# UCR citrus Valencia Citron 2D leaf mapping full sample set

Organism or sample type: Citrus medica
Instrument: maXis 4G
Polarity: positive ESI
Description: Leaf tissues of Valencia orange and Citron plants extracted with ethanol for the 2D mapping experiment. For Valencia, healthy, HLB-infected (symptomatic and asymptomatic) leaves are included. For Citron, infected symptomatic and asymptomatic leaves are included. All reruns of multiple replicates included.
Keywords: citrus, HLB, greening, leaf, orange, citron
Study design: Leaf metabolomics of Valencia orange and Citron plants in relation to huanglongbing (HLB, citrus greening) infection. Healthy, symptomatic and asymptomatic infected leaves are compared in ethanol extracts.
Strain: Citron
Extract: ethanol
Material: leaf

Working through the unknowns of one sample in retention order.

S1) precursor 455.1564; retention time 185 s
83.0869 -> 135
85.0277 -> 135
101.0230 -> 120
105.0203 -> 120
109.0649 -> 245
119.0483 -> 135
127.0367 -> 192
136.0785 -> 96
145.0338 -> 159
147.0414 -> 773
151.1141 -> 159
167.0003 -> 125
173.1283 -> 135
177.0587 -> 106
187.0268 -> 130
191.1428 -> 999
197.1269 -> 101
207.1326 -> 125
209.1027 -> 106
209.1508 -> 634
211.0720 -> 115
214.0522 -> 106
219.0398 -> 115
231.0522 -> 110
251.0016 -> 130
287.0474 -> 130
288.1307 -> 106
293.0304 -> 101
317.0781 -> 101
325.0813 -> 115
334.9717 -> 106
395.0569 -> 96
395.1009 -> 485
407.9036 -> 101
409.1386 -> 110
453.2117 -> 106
Composition C21H27O11+; not identified further. A better scan would help confirm this. Much of the strong signal is not assigned to this ion.

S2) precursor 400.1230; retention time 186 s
117.0334 -> 157 [C8H5O+]
117.0898 -> 88 [C6H13O2+]
134.0363 -> 54
145.0266 -> 466
145.1002 -> 58 [C11H13+]
146.0333 -> 124
150.0632 -> 51
158.9931 -> 76 [C5H3O6+]
163.0486 -> 85
173.0907 -> 54
177.0536 -> 999 [C10H9O3+]
178.0548 -> 51
179.0997 -> 73
185.1065 -> 51
213.1473 -> 79
219.0098 -> 85
237.0226 -> 64 [C7H9O9+]
237.0615 -> 82 [C8H13O8+]
241.0839 -> 67 [C15H13O3+]
308.8479 -> 48
312.0968 -> 42
351.0806 -> 54
352.1179 -> 51
C17H22NO10+; most likely C17H18O10 as [M+NH4]+. No structure assigned.
Possible structures for C17H18O10 [M+NH4]+ (probability): COC(=O)C(O)C1OC(=O)C(O)C1OC(=O)C=Cc1ccc(O)c(OC)c1: 12%; COC(=O)C(CC(=O)O)C(OC(=O)C=Cc1ccc(O)c(OC)c1)C(=O)O (in silico): 4%; none of these: 84%

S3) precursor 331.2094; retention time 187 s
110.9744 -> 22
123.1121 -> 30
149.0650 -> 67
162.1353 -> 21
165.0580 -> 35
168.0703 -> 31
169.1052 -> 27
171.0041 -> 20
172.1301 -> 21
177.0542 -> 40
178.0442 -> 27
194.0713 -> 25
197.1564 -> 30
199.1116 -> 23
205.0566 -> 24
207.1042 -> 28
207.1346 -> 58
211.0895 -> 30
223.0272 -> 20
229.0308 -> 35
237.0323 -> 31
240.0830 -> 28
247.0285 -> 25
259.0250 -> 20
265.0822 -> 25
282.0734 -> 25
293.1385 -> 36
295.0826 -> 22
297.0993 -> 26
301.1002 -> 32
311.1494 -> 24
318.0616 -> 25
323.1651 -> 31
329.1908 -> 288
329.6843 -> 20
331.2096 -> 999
Composition C15H32NaO6+; not identified further. This ion alone may not settle the call.

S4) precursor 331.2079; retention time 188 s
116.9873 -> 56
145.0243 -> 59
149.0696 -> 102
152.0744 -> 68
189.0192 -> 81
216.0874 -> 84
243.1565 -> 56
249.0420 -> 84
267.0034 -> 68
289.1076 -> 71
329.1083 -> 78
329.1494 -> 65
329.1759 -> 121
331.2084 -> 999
Composition C15H32NaO6+; not identified further. This ion alone may not settle the call.

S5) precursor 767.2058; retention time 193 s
85.0249 -> 95
103.0363 -> 105
127.0392 -> 333 [C6H7O3+]
128.0399 -> 45
145.0493 -> 263 [C6H9O4+]
146.0501 -> 47
177.0558 -> 72
181.0480 -> 68 [C9H9O4+]
182.0945 -> 47
187.0616 -> 92
205.0870 -> 76 [C12H13O3+]
229.0461 -> 47
247.0769 -> 55
257.0518 -> 53 [C7H13O10+]
271.0781 -> 138
271.1590 -> 62
289.0935 -> 117
302.0444 -> 92
303.0416 -> 66
317.0657 -> 999 [C16H13O7+]
318.0673 -> 82
322.0478 -> 72
326.1208 -> 55
349.1206 -> 53 [C25H17O2+]
375.0652 -> 51
423.9905 -> 49
426.1434 -> 49
427.0612 -> 47 [C21H15O10+]
433.1341 -> 70 [C18H25O12+]
460.0611 -> 51
538.2253 -> 53
571.2264 -> 51
607.1176 -> 70
661.1267 -> 51 [C26H29O20+]
730.7582 -> 74
767.2079 -> 72 [precursor]
Best ion formula, uncertain: C34H39O20+.

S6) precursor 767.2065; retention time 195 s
81.0301 -> 24
82.0352 -> 24
85.0284 -> 39
97.0300 -> 35
103.0378 -> 105 [C4H7O3+]
127.0376 -> 320 [C6H7O3+]
128.0359 -> 62
129.0392 -> 22
137.0603 -> 24
145.0477 -> 104 [C6H9O4+]
147.0468 -> 38
163.0603 -> 35
177.0616 -> 28
187.0616 -> 83
271.0795 -> 78 [C12H15O7+]
274.0508 -> 42
287.0517 -> 48 [C15H11O6+]
289.0979 -> 78 [C23H13+]
302.0459 -> 56
307.0829 -> 41 [C15H15O7+]
317.0666 -> 999 [C16H13O7+]
318.0702 -> 166
343.1293 -> 22
345.2982 -> 22
359.0787 -> 23
361.0141 -> 34
361.0875 -> 24
384.0945 -> 25
397.1133 -> 28
433.1404 -> 52
522.2427 -> 32
551.2104 -> 24
621.6990 -> 22
628.6879 -> 32
643.0925 -> 24
717.2516 -> 28
C34H39O20+; most likely C34H38O20 as [M+H]+. No structure assigned.
Possible structures for C34H38O20 [M+H]+ (probability): COc1cc(-c2oc3cc(O)cc(O)c3c(=O)c2OC2OC(COC(=O)CC(C)(O)CC(=O)O)C(O)C(O)C2OC2OC(C)C(=O)C(O)C2O)ccc1O (in silico): 11%; none of these: 89%

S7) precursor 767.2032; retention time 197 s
85.0258 -> 80
97.0254 -> 86
99.0410 -> 26
103.0382 -> 51 [C4H7O3+]
109.0278 -> 27
127.0384 -> 354 [C6H7O3+]
145.0492 -> 115 [C6H9O4+]
146.0544 -> 25
163.0630 -> 59
177.0555 -> 27
187.0586 -> 61 [C8H11O5+]
206.0663 -> 27
228.0417 -> 31
229.0615 -> 44
253.0699 -> 26
256.0449 -> 26
271.0839 -> 38
273.0414 -> 29
289.0932 -> 90 [C12H17O8+]
297.1130 -> 32
302.0411 -> 142
303.0427 -> 52
317.0142 -> 27
317.0648 -> 999 [C16H13O7+]
318.0641 -> 55
319.0681 -> 37
331.0918 -> 55
359.0692 -> 43
391.0396 -> 28
397.1174 -> 33
415.1269 -> 63
433.1173 -> 30
451.1319 -> 35
519.1207 -> 25
618.1343 -> 36
767.1969 -> 46 [precursor]
C34H39O20+; most likely C34H38O20 as [M+H]+. No structure assigned.
Possible structures for C34H38O20 [M+H]+ (probability): COc1cc(-c2oc3cc(O)cc(O)c3c(=O)c2OC2OC(COC(=O)CC(C)(O)CC(=O)O)C(O)C(O)C2OC2OC(C)C(=O)C(O)C2O)ccc1O (in silico): 11%; none of these: 89%

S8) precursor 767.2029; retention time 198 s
81.0301 -> 22
85.0266 -> 35
97.0273 -> 35
103.0386 -> 81 [C4H7O3+]
109.0289 -> 22
127.0388 -> 226 [C6H7O3+]
128.0435 -> 35
145.0495 -> 185 [C6H9O4+]
146.0513 -> 22
163.0618 -> 29
187.0561 -> 81
205.0712 -> 44 [C8H13O6+]
253.0715 -> 21
271.0782 -> 91 [C12H15O7+]
272.0842 -> 21
289.0965 -> 58
302.0413 -> 33
307.1054 -> 39
317.0655 -> 999 [C16H13O7+]
318.0672 -> 147
319.0773 -> 27
349.1177 -> 34
415.1310 -> 30
433.1364 -> 31
767.1958 -> 24 [precursor]
C34H39O20+; most likely C34H38O20 as [M+H]+. No structure assigned.
Possible structures for C34H38O20 [M+H]+ (probability): COc1cc(-c2oc3cc(O)cc(O)c3c(=O)c2OC2OC(COC(=O)CC(C)(O)CC(=O)O)C(O)C(O)C2OC2OC(C)C(=O)C(O)C2O)ccc1O (in silico): 11%; none of these: 89%

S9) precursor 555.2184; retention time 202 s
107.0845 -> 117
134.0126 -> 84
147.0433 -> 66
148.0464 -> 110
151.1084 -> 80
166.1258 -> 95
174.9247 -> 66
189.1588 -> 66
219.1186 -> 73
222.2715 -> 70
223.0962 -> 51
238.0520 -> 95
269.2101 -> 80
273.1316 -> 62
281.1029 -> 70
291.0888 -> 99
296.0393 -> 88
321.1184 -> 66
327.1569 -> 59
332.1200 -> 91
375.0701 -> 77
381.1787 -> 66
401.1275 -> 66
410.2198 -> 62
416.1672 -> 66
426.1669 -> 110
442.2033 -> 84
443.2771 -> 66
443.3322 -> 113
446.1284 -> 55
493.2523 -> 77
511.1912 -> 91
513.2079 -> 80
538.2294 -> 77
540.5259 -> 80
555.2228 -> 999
Best ion formula, uncertain: C28H36NaO10+. A better scan would help confirm this.

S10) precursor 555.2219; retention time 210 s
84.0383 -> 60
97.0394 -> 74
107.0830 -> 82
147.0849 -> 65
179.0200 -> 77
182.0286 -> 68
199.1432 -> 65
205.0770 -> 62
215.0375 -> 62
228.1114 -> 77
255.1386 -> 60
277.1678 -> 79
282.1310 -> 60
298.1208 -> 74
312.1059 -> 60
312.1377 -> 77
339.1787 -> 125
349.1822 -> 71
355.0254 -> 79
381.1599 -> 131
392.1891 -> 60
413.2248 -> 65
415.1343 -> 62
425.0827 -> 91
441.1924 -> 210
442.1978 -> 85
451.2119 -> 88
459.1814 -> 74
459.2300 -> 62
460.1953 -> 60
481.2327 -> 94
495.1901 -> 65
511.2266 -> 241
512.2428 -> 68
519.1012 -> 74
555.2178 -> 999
Best ion formula, uncertain: C28H36NaO10+. A better scan would help confirm this.

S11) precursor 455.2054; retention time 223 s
95.0489 -> 117 [C6H7O+]
97.0645 -> 73 [C6H9O+]
148.0507 -> 60
159.0790 -> 55 [C11H11O+]
161.0589 -> 270 [C10H9O2+]
173.0952 -> 60 [C12H13O+]
177.0910 -> 60 [C11H13O2+]
185.0966 -> 106 [C13H13O+]
187.0767 -> 80
188.1118 -> 54
189.0650 -> 55
197.0940 -> 66 [C14H13O+]
219.1280 -> 52
227.0998 -> 73
245.1513 -> 54 [C16H21O2+]
263.0990 -> 98
277.1121 -> 55
277.1567 -> 54 [C20H21O+]
285.1344 -> 90 [C14H21O6+]
287.0967 -> 52
303.1345 -> 63 [C21H19O2+]
315.1384 -> 69
327.1345 -> 62 [C23H19O2+]
331.1324 -> 134
351.1575 -> 63 [C22H23O4+]
355.1664 -> 54 [C25H23O2+]
358.1744 -> 63
391.1853 -> 80
401.1792 -> 54
409.1598 -> 82
409.2029 -> 513 [C25H29O5+ (CH2O2 lost)]
410.1989 -> 216
411.2176 -> 134 [C25H31O5+ (CO2 lost)]
412.2253 -> 118
437.2029 -> 125
455.2045 -> 999 [precursor]
Best ion formula, uncertain: C26H31O7+.

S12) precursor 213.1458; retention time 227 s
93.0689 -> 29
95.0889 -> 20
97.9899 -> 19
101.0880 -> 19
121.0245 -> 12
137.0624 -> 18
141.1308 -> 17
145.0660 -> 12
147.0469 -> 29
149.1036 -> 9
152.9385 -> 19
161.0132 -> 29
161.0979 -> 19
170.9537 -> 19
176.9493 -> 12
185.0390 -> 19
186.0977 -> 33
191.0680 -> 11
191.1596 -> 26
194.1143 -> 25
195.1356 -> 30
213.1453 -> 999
Best ion formula, uncertain: C10H22NaO3+. This ion alone may not settle the call.

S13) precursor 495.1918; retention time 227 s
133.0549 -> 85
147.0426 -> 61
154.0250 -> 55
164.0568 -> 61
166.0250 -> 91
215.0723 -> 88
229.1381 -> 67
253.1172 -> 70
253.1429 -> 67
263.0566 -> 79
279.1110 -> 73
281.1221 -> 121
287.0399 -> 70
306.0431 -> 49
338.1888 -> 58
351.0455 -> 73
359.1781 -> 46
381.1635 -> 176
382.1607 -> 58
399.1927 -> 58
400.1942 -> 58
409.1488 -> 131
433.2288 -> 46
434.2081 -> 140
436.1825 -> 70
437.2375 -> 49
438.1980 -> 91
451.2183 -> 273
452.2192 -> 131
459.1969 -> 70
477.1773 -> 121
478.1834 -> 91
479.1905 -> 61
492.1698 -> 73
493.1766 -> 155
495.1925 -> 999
Neutral losses: H2O to 477.1773.

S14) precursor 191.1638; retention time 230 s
77.0584 -> 116 [C3H9O2+]
115.1106 -> 999 [C7H15O+ (C3H8O2 lost)]
116.1202 -> 95
117.0027 -> 53
117.0923 -> 239
122.1040 -> 88
149.0528 -> 148
149.9309 -> 95
151.0361 -> 81
151.9512 -> 63
157.0720 -> 95
159.0495 -> 98
167.0539 -> 113
167.9548 -> 88
168.0574 -> 91
171.0324 -> 67
178.1094 -> 106
191.1633 -> 102 [precursor]
Best ion formula, uncertain: C10H23O3+.

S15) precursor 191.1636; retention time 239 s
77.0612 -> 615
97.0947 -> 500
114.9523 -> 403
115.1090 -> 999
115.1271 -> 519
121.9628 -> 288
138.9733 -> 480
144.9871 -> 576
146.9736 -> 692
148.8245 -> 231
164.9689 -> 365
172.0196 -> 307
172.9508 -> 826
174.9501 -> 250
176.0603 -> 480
Composition C10H23O3+; not identified further. A better scan would help confirm this.

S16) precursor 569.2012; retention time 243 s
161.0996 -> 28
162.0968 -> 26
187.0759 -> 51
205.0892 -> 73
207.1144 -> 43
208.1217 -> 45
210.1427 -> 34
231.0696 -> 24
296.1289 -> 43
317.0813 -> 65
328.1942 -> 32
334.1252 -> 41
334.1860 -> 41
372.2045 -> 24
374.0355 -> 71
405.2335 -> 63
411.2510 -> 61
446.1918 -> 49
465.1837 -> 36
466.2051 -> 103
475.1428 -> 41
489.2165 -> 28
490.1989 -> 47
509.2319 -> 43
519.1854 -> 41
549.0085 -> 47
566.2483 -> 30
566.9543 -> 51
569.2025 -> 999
Best ion formula, uncertain: C28H34NaO11+. This ion alone may not settle the call.
